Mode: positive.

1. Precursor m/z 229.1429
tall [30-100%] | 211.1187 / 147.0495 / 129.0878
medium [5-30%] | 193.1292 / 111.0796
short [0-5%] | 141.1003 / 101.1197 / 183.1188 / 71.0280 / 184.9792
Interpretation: Tentative composition C12H21O4+. A better scan would help confirm this. Much of the strong signal is not assigned to this ion. Elutes at 427 s.

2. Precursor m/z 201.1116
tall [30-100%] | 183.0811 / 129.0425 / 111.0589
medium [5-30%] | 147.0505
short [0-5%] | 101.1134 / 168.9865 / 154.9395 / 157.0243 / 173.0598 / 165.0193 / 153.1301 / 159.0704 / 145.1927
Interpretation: Tentative composition C10H17O4+. A better scan would help confirm this. Much of the strong signal is not assigned to this ion. Elutes at 427 s.

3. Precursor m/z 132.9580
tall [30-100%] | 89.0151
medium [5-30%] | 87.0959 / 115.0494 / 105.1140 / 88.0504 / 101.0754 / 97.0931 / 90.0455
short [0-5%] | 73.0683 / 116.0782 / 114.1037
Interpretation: Reads as inorganic or metal-containing ion. A better scan would help confirm this. Elutes at 436 s.

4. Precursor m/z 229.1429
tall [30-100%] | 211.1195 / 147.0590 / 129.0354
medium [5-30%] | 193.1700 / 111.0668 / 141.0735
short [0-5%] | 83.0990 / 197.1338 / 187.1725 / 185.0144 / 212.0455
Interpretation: The ion is C12H21O4+. A better scan would help confirm this. Much of the strong signal is not assigned to this ion. Elutes at 448 s.

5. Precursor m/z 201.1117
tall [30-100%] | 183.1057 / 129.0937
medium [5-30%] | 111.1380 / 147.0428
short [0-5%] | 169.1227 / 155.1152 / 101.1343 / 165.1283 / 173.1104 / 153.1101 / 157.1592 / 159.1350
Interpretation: Tentative composition C10H17O4+. A better scan would help confirm this. Much of the strong signal is not assigned to this ion. Elutes at 448 s.

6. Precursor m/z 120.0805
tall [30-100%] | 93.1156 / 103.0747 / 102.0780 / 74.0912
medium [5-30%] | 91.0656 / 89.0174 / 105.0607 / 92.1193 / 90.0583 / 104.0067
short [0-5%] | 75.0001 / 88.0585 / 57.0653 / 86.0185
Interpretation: Tentative composition C8H10N+. A better scan would help confirm this. Much of the strong signal is not assigned to this ion. Elutes at 466 s.

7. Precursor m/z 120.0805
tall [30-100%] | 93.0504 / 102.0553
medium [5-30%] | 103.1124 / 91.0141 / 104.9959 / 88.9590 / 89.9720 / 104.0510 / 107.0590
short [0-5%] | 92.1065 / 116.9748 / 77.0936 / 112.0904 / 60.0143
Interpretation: Tentative composition C8H10N+. A better scan would help confirm this. Much of the strong signal is not assigned to this ion. Elutes at 492 s.

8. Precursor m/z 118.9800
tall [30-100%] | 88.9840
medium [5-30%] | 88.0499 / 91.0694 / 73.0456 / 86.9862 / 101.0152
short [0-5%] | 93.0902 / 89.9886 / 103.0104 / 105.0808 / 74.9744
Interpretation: Reads as inorganic or metal-containing ion. A better scan would help confirm this. Elutes at 498 s.

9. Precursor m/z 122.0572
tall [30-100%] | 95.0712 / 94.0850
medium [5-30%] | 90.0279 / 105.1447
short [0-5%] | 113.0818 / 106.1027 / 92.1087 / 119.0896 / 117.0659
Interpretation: Tentative composition C5H9NNaO+. This ion alone may not settle the call. Much of the strong signal is not assigned to this ion. Elutes at 511 s.

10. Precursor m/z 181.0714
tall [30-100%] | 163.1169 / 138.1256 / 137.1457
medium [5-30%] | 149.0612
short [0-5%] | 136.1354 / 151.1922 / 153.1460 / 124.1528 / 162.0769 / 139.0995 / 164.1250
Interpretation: The ion is C7H9N4O2+. A better scan would help confirm this. Much of the strong signal is not assigned to this ion. Elutes at 514 s.

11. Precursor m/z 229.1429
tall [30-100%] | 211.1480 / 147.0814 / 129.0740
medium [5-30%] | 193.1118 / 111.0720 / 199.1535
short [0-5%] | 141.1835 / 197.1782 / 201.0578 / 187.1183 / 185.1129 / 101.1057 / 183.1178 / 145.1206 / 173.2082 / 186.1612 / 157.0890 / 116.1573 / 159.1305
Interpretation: Tentative composition C12H21O4+. A better scan would help confirm this. Much of the strong signal is not assigned to this ion. Elutes at 515 s.

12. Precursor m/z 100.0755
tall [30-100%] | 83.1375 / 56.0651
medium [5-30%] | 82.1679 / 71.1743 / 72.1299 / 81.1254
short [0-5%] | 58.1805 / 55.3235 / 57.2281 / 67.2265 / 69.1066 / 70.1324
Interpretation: Tentative composition C5H10NO+. A better scan would help confirm this. Much of the strong signal is not assigned to this ion. Elutes at 515 s.

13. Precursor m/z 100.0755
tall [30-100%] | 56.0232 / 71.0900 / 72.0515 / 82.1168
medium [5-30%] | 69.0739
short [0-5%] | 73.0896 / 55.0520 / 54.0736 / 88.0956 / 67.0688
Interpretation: Tentative composition C5H10NO+. Much of the strong signal is not assigned to this ion. Elutes at 521 s.

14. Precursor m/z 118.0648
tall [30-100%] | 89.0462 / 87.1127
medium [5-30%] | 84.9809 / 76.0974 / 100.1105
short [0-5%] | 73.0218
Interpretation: Tentative composition C8H8N+. A better scan would help confirm this. Much of the strong signal is not assigned to this ion. Elutes at 531 s.

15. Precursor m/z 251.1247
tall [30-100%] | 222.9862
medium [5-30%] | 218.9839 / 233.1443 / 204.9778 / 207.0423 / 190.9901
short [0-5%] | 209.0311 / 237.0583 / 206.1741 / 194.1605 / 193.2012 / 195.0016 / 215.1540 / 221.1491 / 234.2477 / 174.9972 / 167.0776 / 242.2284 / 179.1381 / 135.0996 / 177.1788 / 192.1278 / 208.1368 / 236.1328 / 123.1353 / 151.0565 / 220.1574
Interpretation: Tentative composition C12H20NaO4+. This ion alone may not settle the call. Much of the strong signal is not assigned to this ion. Elutes at 541 s.

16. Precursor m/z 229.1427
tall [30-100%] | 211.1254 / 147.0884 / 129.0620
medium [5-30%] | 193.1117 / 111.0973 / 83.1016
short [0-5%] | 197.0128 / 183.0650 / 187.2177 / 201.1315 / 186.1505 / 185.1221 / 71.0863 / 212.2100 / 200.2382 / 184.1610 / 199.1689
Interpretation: Tentative composition C12H21O4+. A better scan would help confirm this. Much of the strong signal is not assigned to this ion. Elutes at 546 s.

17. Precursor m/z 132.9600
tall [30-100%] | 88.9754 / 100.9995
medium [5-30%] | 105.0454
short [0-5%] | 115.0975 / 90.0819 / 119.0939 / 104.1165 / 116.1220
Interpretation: Reads as inorganic or metal-containing ion. A better scan would help confirm this. Elutes at 553 s.

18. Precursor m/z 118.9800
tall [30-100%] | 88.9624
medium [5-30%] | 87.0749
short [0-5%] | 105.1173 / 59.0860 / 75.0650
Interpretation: Reads as inorganic or metal-containing ion. A better scan would help confirm this. Elutes at 554 s.

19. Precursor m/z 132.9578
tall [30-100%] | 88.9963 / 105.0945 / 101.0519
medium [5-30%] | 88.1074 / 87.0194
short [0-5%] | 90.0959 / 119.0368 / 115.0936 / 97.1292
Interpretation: Reads as inorganic or metal-containing ion. A better scan would help confirm this. Elutes at 619 s.

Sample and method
Sample origin: Homo sapiens
Instrument: LTQ Orbitrap Velos (Thermo Scientific)
Preparation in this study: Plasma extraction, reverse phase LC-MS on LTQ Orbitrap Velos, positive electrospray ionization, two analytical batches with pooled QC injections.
Material: maternal plasma
Study: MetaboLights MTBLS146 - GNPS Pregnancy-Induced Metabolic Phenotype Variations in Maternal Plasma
Tags: Homo sapiens
